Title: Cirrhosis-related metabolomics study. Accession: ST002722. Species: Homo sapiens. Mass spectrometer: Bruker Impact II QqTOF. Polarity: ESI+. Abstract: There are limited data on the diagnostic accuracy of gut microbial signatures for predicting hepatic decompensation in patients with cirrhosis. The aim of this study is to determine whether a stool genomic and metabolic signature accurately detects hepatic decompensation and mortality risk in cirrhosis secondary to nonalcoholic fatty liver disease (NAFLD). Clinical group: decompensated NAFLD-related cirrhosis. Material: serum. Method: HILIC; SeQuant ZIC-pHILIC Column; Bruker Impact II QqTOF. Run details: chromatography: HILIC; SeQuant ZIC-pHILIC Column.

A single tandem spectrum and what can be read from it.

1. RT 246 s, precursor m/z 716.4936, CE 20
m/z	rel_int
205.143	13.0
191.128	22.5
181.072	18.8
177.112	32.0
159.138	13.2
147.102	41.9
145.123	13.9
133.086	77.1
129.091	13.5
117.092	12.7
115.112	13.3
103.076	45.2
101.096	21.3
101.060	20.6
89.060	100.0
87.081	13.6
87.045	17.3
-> Best ion formula, uncertain: C38H70NO11+. The call may need more than this one scan. The spectrum may be mixed.
Peak assignments: 87.045 C4H7O2+ | 87.081 C5H11O+ | 101.060 C5H9O2+ | 101.096 C6H13O+ | 103.076 C5H11O2+ | 115.112 C7H15O+ | 117.092 C6H13O2+ | 129.091 C7H13O2+ | 145.123 C8H17O2+ | 147.102 C7H15O3+ | 159.138 C9H19O2+ | 181.072 C6H13O6+ | 191.128 C9H19O4+ | 205.143 C10H21O4+
